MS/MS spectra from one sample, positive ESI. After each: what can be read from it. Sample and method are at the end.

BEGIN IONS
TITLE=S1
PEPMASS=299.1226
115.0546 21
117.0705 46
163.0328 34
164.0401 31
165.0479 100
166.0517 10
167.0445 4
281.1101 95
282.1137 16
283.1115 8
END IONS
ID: Tentatively Cc1ccc2nc(SCC(C)(O)c3ccccc3)[nH]c2c1 (C17H18N2OS, [M+H]+). Likely class: Benzimidazoles. (p = 0.64). tR 3.9 min.
Chance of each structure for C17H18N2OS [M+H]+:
Cc1ccc2nc(SCC(C)(O)c3ccccc3)[nH]c2c1, p=64%
none of these, p=36%
Peaks:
115.0546: C9H7+
117.0705: C9H9+
163.0328: C8H7N2S+
164.0401: C8H8N2S+•
165.0479: C8H9N2S+
281.1101: C17H17N2S+ loss of H2O

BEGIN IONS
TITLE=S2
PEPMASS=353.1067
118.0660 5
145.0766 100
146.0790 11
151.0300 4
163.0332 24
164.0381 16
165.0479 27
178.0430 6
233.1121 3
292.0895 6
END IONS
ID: Tentative composition C18H17N4O2S+. (p = 0.73). tR 4.0 min.
Peaks:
118.0660: C8H8N+
145.0766: C9H9N2+
163.0332: C8H7N2S+
165.0479: C8H9N2S+
178.0430: C8H8N3S+
292.0895: C17H14N3S+ loss of CH3NO2

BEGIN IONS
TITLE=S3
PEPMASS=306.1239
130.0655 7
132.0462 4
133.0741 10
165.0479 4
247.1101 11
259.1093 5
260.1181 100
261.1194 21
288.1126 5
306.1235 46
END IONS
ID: Losses from the precursor: CH2O2 to 260.1181. Fragments with one fitting formula: 130.0655 C9H8N+. Ranked ion formulas (unconfirmed): C9H26NO6P2+, score 0.13. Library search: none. tR 4.4 min.

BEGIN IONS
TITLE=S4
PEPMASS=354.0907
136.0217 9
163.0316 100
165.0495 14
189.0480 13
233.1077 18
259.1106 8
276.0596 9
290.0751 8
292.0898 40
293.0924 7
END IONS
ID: Tentative composition C18H16N3O3S+. (p = 0.77). tR 4.4 min.
Peaks:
136.0217: C7H6NS+
163.0316: C8H7N2S+
189.0480: C10H9N2S+
233.1077: C16H13N2+
276.0596: C16H10N3S+ loss of C2H6O3
290.0751: C17H12N3S+ loss of CH2O2 + H2O
292.0898: C17H14N3S+ loss of CH2O3

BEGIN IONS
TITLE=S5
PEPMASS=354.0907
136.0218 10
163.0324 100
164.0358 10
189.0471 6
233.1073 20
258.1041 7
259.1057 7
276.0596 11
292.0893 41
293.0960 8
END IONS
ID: Tentative composition C18H16N3O3S+. (p = 0.77). tR 4.4 min.
Peaks:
136.0218: C7H6NS+
163.0324: C8H7N2S+
233.1073: C16H13N2+
276.0596: C16H10N3S+ loss of C2H6O3
292.0893: C17H14N3S+ loss of CH2O3

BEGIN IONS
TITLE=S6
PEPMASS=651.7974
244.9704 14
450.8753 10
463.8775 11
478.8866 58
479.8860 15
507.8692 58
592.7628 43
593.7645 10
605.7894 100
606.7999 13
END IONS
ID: Reads as inorganic or metal-containing ion. (p = 0.80). tR 4.6 min.

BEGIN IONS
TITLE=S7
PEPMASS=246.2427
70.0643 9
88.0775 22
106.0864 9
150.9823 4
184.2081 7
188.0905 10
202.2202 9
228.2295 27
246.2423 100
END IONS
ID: The ion is C14H32NO2+. This scan alone may not settle the call. tR 4.6 min.

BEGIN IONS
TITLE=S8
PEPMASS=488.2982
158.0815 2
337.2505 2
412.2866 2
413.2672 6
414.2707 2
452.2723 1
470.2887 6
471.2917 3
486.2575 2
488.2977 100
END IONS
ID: [M+Na]+ of C26H43NO6; probably glycocholic acid, CC(CCC(=O)NCC(=O)O)C1CCC2C3C(O)CC4CC(O)CCC4(C)C3CC(O)C12C or a near isomer. Likely class: Steroids and steroid derivatives. (p = 0.75). tR 4.8 min.
Chance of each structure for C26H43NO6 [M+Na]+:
glycocholic acid, CC(CCC(=O)NCC(=O)O)C1CCC2C3C(O)CC4CC(O)CCC4(C)C3CC(O)C12C, p=36%
CC(CCC(=O)NCC(=O)O)C1CCC2C3CC(O)C4CC(O)CCC4(C)C3CC(O)C12C, p=11%
CC(CCC(=O)NCC(=O)O)C1CCC2C3(O)CCC4CC(O)CCC4(C)C3CC(O)C12C, p=5%
none of these, p=48%
Peaks:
158.0815: C7H12NO3+
337.2505: C22H34NaO+
413.2672: C24H38NaO4+ loss of C2H5NO2
470.2887: C26H41NNaO5+ loss of H2O
488.2977: C26H43NNaO6+ (precursor)

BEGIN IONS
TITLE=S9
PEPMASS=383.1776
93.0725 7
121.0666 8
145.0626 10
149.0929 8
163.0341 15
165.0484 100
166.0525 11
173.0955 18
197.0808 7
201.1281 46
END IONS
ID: Formula: undetermined. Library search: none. tR 4.9 min.

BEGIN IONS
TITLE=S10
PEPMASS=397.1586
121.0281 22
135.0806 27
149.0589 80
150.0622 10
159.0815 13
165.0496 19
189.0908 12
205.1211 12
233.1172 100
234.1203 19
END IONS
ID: Tentative composition C22H25N2O3S+. (p = 0.56). tR 5.2 min.
Peaks:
121.0281: C7H5O2+
135.0806: C9H11O+
149.0589: C9H9O2+
159.0815: C11H11O+
189.0908: C12H13O2+
233.1172: C14H17O3+

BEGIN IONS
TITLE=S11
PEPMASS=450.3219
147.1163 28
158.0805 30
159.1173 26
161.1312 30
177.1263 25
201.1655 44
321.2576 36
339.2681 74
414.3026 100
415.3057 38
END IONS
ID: The ion is C26H44NO5+. Likely class: Steroids and steroid derivatives. (p = 1.00). tR 5.4 min.
Peaks:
147.1163: C11H15+
158.0805: C7H12NO3+
159.1173: C12H15+
321.2576: C24H33+
339.2681: C24H35O+

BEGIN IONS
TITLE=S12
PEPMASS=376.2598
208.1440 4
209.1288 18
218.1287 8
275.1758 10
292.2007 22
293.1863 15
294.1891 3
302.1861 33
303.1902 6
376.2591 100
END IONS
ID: [M+H]+ of C21H33N3O3, probably CC(C)(C)C(=O)Nc1cc(NC(=O)C(C)(C)C)cc(NC(=O)C(C)(C)C)c1. Likely class: Benzene and substituted derivatives. (p = 0.71). tR 5.5 min.
Chance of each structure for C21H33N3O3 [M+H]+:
CC(C)(C)C(=O)Nc1cc(NC(=O)C(C)(C)C)cc(NC(=O)C(C)(C)C)c1, p=71%
none of these, p=29%
Peaks:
208.1440: C11H18N3O+
209.1288: C11H17N2O2+
218.1287: C12H16N3O+
275.1758: C16H23N2O2+ (*c1cc(NC(=O)C(C)(C)C)cc(NC(=O)C(C)(C)C)c1)
293.1863: C16H25N2O3+ loss of C5H9N
302.1861: C17H24N3O2+ loss of C4H10O
376.2591: C21H34N3O3+ (precursor)

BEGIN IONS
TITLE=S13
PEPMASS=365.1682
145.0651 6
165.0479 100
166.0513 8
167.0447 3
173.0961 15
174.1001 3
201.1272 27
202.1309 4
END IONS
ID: Ranked ion formulas (unconfirmed): C22H25N2OS+, score 0.82. If right, neutral C22H24N2OS, [M+H]+. Under C22H25N2OS+: assigned ions: 201.1272 C14H17O+, 173.0961 C12H13O+, 165.0479 C8H9N2S+, 145.0651 C10H9O+. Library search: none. tR 5.5 min.

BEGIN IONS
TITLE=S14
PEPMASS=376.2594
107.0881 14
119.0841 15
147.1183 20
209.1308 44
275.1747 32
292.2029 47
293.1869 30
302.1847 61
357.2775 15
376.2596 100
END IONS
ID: The ion is C21H34N3O3+. This scan alone may not settle the call. tR 5.7 min.

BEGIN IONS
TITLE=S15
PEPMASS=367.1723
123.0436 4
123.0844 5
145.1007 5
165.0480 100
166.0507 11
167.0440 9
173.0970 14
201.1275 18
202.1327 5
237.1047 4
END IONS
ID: Tentative composition C17H28NaO7+. The call may need more than this one scan. Some main peaks are unassigned, so the spectrum may be mixed. tR 6.2 min.

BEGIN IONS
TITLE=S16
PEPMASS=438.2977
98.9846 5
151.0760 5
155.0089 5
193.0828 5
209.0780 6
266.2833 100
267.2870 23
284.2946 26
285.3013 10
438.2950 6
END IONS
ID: Tentative composition C21H45NO6P+. The call may need more than this one scan. tR 6.6 min.

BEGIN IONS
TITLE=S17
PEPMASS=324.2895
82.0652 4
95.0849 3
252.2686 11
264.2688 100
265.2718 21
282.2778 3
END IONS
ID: Probably Cer 20:1;O2, C20H39NO3, as [M+H-H2O]+. (p = 0.74). tR 7.0 min.
Peaks:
252.2686: C17H34N+ loss of C3H4O2
264.2688: C18H34N+ loss of C2H4O2

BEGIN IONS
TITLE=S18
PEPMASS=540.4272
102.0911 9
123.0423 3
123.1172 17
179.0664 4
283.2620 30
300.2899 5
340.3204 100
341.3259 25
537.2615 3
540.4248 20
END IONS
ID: Ion C31H58NO6+, likely [M+H]+ of C31H57NO6; structure open. Likely class: Fatty Acyls. (p = 0.80). tR 7.4 min.
Chance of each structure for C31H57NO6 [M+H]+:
CCCCCCCCCCCCCCCC(=O)OCCN1C(C)(C)CC(OC(=O)CCC(=O)O)CC1(C)C (in silico), p=23%
none of these, p=77%
Peaks:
102.0911: C5H12NO+
123.1172: C9H15+
300.2899: C18H38NO2+
340.3204: C21H42NO2+
540.4248: C31H58NO6+ (precursor)

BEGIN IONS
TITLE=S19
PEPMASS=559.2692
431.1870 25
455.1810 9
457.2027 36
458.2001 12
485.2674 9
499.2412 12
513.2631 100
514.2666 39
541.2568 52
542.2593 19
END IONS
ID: Tentative composition C34H39O7+. (p = 0.53). tR 7.5 min.
Chance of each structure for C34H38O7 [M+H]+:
CC1(C)CCCC2(C)C3=CC(=O)C(=O)C(=C4C(=O)C5C(C)(C)CCCC5(C)c5cc(O)c(O)cc54)C3=C(O)C(O)=C12, p=22%
CC(=O)C1=C(O)C2(O)C(=O)C3=C(O)c4c(O)ccc(-c5ccc(C(C)C)cc5)c4CC3(C)CC2(C)C(C(C)C)C1=O, p=6%
none of these, p=72%
Peaks:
431.1870: C27H27O5+
457.2027: C29H29O5+
485.2674: C32H37O4+ loss of C2H2O3
513.2631: C33H37O5+ loss of CH2O2
541.2568: C34H37O6+ loss of H2O

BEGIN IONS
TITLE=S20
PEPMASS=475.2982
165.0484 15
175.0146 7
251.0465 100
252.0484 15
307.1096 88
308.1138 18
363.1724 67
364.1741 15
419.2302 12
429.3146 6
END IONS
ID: Ion C28H44O4P+, likely [M+H]+ of C28H43O4P; structure open. Likely class: Organic phosphoric acids and derivatives. (p = 0.89). tR 8.1 min.
Chance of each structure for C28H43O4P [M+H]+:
bis(2,4-ditert-butylphenyl) hydrogen phosphate, CC(C)(C)c1ccc(OP(=O)(O)Oc2ccc(C(C)(C)C)cc2C(C)(C)C)c(C(C)(C)C)c1, p=30%
bis(2,6-ditert-butylphenyl) hydrogen phosphate, CC(C)(C)c1cccc(C(C)(C)C)c1OP(=O)(O)Oc1c(C(C)(C)C)cccc1C(C)(C)C, p=7%
CC(C)(C)CC(C)(C)c1ccc(OP(=O)(O)Oc2ccc(C(C)(C)CC(C)(C)C)cc2)cc1, p=4%
bis(3,5-ditert-butylphenyl) hydrogen phosphate, CC(C)(C)c1cc(OP(=O)(O)Oc2cc(C(C)(C)C)cc(C(C)(C)C)c2)cc(C(C)(C)C)c1, p=3%
none of these, p=56%
Peaks:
175.0146: C6H8O4P+
251.0465: C12H12O4P+
307.1096: C16H20O4P+
363.1724: C20H28O4P+

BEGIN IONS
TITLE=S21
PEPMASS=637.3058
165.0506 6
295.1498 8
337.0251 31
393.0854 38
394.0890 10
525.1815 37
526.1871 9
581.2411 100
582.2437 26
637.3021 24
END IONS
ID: Tentative composition C33H51O8P2+. (p = 0.58). tR 8.2 min.
Chance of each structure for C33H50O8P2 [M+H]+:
CC(C)(C)c1ccc(OP2(=O)OCC3(CO2)COP(=O)(Oc2ccc(C(C)(C)C)cc2C(C)(C)C)OC3)c(C(C)(C)C)c1, p=47%
none of these, p=53%
Peaks:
393.0854: C15H23O8P2+
525.1815: C25H35O8P2+
581.2411: C29H43O8P2+ loss of C4H8
637.3021: C33H51O8P2+ (precursor)

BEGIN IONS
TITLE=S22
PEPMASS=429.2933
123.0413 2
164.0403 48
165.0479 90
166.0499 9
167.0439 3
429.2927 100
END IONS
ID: Ranked ion formulas (unconfirmed): C26H41N2OS+, score 0.12. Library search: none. tR 8.6 min.

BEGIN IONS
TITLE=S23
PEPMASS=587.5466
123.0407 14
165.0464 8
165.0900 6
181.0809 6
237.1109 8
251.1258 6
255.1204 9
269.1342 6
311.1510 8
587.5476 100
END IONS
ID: Tentative composition C36H72N2NaO2+. Another ion of the same compound would help confirm this. tR 9.0 min.

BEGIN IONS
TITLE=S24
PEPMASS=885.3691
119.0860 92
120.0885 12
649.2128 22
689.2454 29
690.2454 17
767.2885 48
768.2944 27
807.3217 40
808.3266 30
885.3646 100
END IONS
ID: Tentatively CC(C)(c1ccccc1)c1ccc(OP2(=O)OCC3(CO2)COP(=O)(Oc2ccc(C(C)(C)c4ccccc4)cc2C(C)(C)c2ccccc2)OC3)c(C(C)(C)c2ccccc2)c1 (C53H58O8P2, [M+H]+). (p = 0.54). tR 9.1 min.
Chance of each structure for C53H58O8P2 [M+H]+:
CC(C)(c1ccccc1)c1ccc(OP2(=O)OCC3(CO2)COP(=O)(Oc2ccc(C(C)(C)c4ccccc4)cc2C(C)(C)c2ccccc2)OC3)c(C(C)(C)c2ccccc2)c1, p=54%
none of these, p=46%
Peaks:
119.0860: C9H11+
690.2454: C45H40O3P2+•
767.2885: C44H49O8P2+
768.2944: C51H46O3P2+•
807.3217: C47H53O8P2+ loss of C6H6
808.3266: C47H54O8P2+•
885.3646: C53H59O8P2+ (precursor)

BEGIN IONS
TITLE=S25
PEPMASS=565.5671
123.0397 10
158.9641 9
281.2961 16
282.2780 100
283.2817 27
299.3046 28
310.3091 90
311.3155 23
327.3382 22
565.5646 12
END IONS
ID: The ion is C36H73N2O2+. This scan alone may not settle the call. tR 9.1 min.

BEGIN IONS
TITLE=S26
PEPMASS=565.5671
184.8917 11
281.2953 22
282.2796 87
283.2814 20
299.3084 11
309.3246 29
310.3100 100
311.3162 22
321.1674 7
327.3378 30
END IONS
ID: [M+H]+ of C36H72N2O2; probably N-[2-(hexadecanoylamino)ethyl]octadecanamide, CCCCCCCCCCCCCCCCCC(=O)NCCNC(=O)CCCCCCCCCCCCCCC or a near isomer. This scan alone may not settle the call. (p = 0.73). tR 9.1 min.
Chance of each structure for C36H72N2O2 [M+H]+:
N-[2-(hexadecanoylamino)ethyl]octadecanamide, CCCCCCCCCCCCCCCCCC(=O)NCCNC(=O)CCCCCCCCCCCCCCC, p=73%
none of these, p=27%
Peaks:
281.2953: C18H37N2+
282.2796: C18H36NO+
310.3100: C20H40NO+
327.3378: C20H43N2O+

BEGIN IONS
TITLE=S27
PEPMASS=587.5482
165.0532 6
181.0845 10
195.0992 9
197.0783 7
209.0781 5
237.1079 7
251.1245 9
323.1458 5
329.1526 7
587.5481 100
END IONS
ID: Tentative composition C36H72N2NaO2+. Another ion of the same compound would help confirm this. tR 9.1 min.

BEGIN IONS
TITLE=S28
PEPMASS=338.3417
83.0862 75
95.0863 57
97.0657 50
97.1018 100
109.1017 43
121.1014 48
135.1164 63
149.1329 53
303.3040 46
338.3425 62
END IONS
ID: Ion C22H44NO+, likely [M+H]+ of C22H43NO; structure open. (p = 0.97). tR 9.1 min.
Peaks:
83.0862: C6H11+
95.0863: C7H11+
97.0657: C6H9O+
97.1018: C7H13+
109.1017: C8H13+
121.1014: C9H13+
135.1164: C10H15+
149.1329: C11H17+
303.3040: C22H39+ loss of H2O + NH3
338.3425: C22H44NO+ (precursor)

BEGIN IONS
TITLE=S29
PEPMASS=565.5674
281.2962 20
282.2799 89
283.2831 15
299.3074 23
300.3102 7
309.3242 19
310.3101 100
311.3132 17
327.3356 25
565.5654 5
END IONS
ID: [M+H]+ of C36H72N2O2; probably N-[2-(hexadecanoylamino)ethyl]octadecanamide, CCCCCCCCCCCCCCCCCC(=O)NCCNC(=O)CCCCCCCCCCCCCCC or a near isomer. Likely class: Fatty Acyls. This scan alone may not settle the call. (p = 0.73). tR 9.2 min.
Chance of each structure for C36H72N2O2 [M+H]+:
N-[2-(hexadecanoylamino)ethyl]octadecanamide, CCCCCCCCCCCCCCCCCC(=O)NCCNC(=O)CCCCCCCCCCCCCCC, p=73%
none of these, p=27%
Peaks:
281.2962: C18H37N2+
282.2799: C18H36NO+
310.3101: C20H40NO+
565.5654: C36H73N2O2+ (precursor)

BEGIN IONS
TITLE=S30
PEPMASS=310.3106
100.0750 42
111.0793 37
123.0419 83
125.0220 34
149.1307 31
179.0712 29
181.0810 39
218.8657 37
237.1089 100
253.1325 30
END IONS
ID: Tentative composition C20H40NO+. This scan alone may not settle the call. Some main peaks are unassigned, so the spectrum may be mixed. tR 9.2 min.

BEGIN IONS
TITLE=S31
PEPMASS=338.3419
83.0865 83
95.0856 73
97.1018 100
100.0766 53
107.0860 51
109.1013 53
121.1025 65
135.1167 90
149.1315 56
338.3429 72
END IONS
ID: Ion C22H44NO+, likely [M+H]+ of C22H43NO; structure open. Likely class: Fatty Acyls. (p = 0.95). tR 9.6 min.
Peaks:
83.0865: C6H11+
95.0856: C7H11+
97.1018: C7H13+
100.0766: C5H10NO+
107.0860: C8H11+
109.1013: C8H13+
135.1167: C10H15+
338.3429: C22H44NO+ (precursor)

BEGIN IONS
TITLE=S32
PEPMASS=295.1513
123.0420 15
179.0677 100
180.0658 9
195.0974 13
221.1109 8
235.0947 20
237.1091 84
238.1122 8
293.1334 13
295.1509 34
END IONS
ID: Tentative composition C14H24NaO5+. (p = 0.80). tR 9.8 min.
Chance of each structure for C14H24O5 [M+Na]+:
1,2-bis[(4S)-2,2-dimethyl-1,3-dioxolan-4-yl]but-3-en-2-ol, C=CC(O)(CC1COC(C)(C)O1)C1COC(C)(C)O1, p=16%
none of these, p=84%
Peaks:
123.0420: C5H8NaO2+
179.0677: C8H12NaO3+
235.0947: C11H16NaO4+ loss of C3H8O
237.1091: C11H18NaO4+ loss of C3H6O
295.1509: C14H24NaO5+ (precursor)

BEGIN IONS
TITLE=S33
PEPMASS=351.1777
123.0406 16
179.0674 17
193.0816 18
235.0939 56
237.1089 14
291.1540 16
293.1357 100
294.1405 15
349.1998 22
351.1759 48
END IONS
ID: Ion C17H28NaO6+, likely [M+Na]+ of C17H28O6; structure open. (p = 0.83). tR 10.3 min.
Peaks:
179.0674: C8H12NaO3+
235.0939: C11H16NaO4+
293.1357: C14H22NaO5+ loss of C3H6O
351.1759: C17H28NaO6+ (precursor)

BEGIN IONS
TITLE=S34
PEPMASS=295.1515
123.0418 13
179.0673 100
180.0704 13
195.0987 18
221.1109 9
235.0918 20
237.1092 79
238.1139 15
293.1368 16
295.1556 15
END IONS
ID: Tentative composition C14H24NaO5+. (p = 0.80). tR 10.4 min.
Chance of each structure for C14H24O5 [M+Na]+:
1,2-bis[(4S)-2,2-dimethyl-1,3-dioxolan-4-yl]but-3-en-2-ol, C=CC(O)(CC1COC(C)(C)O1)C1COC(C)(C)O1, p=16%
none of these, p=84%
Peaks:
123.0418: C5H8NaO2+
179.0673: C8H12NaO3+
195.0987: C9H16NaO3+
237.1092: C11H18NaO4+ loss of C3H6O

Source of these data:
Source: Rhinoceros unicornis
MS platform: maXis
Study design: Serum metabolomes of three rhinoceros species (black, greater one-horned, southern white) were profiled by untargeted LC-MS/MS. Serum was analysed undigested and after in vitro digestion, with blanks, pools and standards as controls.
Preparation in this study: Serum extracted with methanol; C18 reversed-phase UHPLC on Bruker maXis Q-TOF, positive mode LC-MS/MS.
Run details: extract: methanol; treatment: digested; material: serum
Title: SD Zoo - Rhino serum - 2020
Keywords: Rhino, serum metabolome
